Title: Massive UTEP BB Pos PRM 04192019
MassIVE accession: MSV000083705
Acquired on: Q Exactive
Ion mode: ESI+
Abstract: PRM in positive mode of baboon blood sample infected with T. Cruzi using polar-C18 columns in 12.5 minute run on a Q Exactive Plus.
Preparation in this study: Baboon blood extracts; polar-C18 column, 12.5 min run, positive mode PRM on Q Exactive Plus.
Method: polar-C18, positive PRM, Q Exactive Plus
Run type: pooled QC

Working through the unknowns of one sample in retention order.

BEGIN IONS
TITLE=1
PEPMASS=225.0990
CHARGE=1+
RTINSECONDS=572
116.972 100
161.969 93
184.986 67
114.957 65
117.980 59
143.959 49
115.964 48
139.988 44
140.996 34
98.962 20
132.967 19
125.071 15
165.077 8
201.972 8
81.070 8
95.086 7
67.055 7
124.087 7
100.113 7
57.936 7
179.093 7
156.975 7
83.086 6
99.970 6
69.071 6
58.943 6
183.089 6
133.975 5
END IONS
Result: Reads as inorganic or metal-containing ion. This scan alone may not settle the call. Confidence 0.78.

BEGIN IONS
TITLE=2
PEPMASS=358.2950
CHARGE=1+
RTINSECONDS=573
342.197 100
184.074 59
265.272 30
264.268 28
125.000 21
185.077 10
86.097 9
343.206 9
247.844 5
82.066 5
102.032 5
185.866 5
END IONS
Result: No formula scored well. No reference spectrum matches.

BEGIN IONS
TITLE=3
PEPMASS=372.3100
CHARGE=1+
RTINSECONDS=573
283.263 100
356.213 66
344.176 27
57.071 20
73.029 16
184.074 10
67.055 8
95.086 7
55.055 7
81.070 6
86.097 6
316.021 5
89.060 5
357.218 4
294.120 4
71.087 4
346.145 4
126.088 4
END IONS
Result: Ion formula probably C21H42NO4+. Confidence 0.72.
Fragment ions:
  m/z 55.055 C4H7+
  m/z 57.071 C4H9+
  m/z 67.055 C5H7+
  m/z 71.087 C5H11+
  m/z 73.029 C3H5O2+
  m/z 81.070 C6H9+
  m/z 86.097 C5H12N+
  m/z 95.086 C7H11+
  m/z 283.263 C18H35O2+

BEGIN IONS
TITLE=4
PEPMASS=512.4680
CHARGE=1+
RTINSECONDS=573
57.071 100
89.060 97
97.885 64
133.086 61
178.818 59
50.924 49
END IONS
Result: Ion formula probably C31H62NO4+. This scan alone may not settle the call. Confidence 0.87.
Fragment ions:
  m/z 57.071 C4H9+

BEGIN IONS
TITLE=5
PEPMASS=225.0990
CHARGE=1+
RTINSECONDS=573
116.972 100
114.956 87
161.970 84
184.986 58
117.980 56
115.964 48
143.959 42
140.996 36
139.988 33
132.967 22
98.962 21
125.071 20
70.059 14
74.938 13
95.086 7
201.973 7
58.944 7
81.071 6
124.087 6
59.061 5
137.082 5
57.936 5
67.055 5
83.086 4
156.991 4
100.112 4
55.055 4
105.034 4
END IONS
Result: Reads as inorganic or metal-containing ion. This scan alone may not settle the call. Confidence 0.78.

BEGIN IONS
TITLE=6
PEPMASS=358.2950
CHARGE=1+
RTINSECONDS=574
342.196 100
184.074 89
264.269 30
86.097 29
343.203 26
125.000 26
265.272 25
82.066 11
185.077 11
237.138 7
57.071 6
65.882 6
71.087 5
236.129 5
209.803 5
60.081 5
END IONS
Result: No formula scored well. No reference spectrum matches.

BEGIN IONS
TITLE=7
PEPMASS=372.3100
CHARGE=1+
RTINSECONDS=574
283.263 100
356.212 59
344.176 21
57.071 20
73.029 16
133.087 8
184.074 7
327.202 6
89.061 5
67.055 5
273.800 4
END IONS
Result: Ion formula probably C21H42NO4+. This scan alone may not settle the call. Confidence 0.70.
Fragment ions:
  m/z 57.071 C4H9+
  m/z 67.055 C5H7+
  m/z 73.029 C3H5O2+
  m/z 283.263 C18H35O2+

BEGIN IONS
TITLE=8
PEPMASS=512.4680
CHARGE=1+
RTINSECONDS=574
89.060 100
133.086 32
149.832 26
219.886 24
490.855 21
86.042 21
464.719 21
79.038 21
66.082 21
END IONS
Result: Ion formula probably C31H62NO4+. Confidence 0.60.
Fragment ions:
  m/z 79.038 C2H7O3+
Structure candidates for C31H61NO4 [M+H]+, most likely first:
  CCCCCCCCCCCCCCCCCC(=O)OC1CC(C)(C)N(OCC(C)(C)O)C(C)(C)C1: 0.16
  3-[2-[2-(2-docosoxyethoxy)ethoxy]ethoxy]propanenitrile, CCCCCCCCCCCCCCCCCCCCCCOCCOCCOCCOCCC#N: 0.07
  none of these: 0.77

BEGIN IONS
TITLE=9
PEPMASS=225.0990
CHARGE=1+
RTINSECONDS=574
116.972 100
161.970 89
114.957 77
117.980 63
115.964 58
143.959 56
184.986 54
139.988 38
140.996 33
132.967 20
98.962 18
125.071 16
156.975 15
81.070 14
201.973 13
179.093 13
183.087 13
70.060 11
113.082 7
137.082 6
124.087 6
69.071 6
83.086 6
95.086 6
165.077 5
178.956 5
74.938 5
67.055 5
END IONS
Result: Reads as inorganic or metal-containing ion. This scan alone may not settle the call. Confidence 0.78.

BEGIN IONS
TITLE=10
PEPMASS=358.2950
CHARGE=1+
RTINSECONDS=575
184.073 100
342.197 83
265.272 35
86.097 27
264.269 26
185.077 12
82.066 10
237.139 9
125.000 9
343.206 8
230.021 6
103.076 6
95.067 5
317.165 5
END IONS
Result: No formula scored well. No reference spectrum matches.

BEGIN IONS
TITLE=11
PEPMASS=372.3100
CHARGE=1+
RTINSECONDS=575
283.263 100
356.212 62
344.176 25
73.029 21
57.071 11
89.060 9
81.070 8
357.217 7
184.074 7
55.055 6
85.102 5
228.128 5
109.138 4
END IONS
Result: Ion formula probably C21H42NO4+. This scan alone may not settle the call. Confidence 0.70.
Fragment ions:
  m/z 55.055 C4H7+
  m/z 57.071 C4H9+
  m/z 73.029 C3H5O2+
  m/z 81.070 C6H9+
  m/z 85.102 C6H13+
  m/z 283.263 C18H35O2+

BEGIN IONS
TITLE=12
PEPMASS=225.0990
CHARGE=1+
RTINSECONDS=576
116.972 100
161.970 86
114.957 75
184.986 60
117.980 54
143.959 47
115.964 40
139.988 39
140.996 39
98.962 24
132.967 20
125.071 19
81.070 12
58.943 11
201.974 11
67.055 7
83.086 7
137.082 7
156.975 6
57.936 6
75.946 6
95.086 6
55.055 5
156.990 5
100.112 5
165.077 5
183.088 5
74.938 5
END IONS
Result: Reads as inorganic or metal-containing ion. This scan alone may not settle the call. Confidence 0.78.

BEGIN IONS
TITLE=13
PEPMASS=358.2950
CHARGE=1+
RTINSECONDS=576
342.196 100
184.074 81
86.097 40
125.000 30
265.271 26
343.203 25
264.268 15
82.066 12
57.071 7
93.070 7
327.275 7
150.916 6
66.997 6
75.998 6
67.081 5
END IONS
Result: No formula scored well. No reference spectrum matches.

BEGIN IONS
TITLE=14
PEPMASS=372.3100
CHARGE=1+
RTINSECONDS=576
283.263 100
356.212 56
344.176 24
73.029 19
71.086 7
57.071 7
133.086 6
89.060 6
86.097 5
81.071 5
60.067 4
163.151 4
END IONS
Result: Ion formula probably C21H42NO4+. This scan alone may not settle the call. Confidence 0.70.
Fragment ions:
  m/z 57.071 C4H9+
  m/z 71.086 C5H11+
  m/z 73.029 C3H5O2+
  m/z 81.071 C6H9+
  m/z 86.097 C5H12N+
  m/z 283.263 C18H35O2+

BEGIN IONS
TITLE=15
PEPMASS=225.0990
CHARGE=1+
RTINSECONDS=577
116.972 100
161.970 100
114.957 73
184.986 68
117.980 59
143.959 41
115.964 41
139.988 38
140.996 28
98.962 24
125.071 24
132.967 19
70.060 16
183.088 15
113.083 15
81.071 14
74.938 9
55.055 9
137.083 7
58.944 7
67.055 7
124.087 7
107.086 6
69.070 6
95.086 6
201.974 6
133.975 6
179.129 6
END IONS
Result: Reads as inorganic or metal-containing ion. This scan alone may not settle the call. Confidence 0.78.

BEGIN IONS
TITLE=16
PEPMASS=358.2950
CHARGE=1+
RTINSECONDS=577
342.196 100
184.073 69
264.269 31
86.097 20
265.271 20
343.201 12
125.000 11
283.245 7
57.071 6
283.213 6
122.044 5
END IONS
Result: No formula scored well. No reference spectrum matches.

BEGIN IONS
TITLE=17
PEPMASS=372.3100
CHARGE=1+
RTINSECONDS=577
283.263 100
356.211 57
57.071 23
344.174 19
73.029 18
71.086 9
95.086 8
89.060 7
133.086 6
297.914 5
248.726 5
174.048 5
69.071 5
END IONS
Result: Ion formula probably C21H42NO4+. This scan alone may not settle the call. Confidence 0.70.
Fragment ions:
  m/z 57.071 C4H9+
  m/z 69.071 C5H9+
  m/z 71.086 C5H11+
  m/z 73.029 C3H5O2+
  m/z 95.086 C7H11+
  m/z 283.263 C18H35O2+

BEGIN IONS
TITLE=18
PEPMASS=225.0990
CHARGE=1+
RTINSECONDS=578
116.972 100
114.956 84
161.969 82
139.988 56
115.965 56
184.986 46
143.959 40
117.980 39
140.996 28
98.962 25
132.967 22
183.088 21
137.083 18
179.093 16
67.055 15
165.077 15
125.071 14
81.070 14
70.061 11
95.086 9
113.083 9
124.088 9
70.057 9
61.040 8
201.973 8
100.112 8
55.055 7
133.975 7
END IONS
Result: Reads as inorganic or metal-containing ion. This scan alone may not settle the call. Confidence 0.78.

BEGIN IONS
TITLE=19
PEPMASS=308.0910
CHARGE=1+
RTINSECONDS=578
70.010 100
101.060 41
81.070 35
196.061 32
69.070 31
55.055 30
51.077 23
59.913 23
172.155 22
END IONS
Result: No formula scored well. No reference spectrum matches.
